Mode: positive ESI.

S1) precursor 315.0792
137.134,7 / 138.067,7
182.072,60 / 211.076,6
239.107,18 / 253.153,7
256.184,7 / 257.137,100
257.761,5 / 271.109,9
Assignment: Tentative composition C10H16N2NaO8+. This scan alone may not settle the call. Much of the strong signal is not assigned to this ion. Eluted at 4.3 min.

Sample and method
Organism: Homo sapiens
Mass spectrometer: LTQ Orbitrap Velos (Thermo Scientific)
Preparation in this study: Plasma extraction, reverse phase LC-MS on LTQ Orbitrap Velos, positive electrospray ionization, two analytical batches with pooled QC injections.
Material: maternal plasma
Project: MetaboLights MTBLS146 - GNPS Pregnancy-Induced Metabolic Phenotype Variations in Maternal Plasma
Tags: Homo sapiens
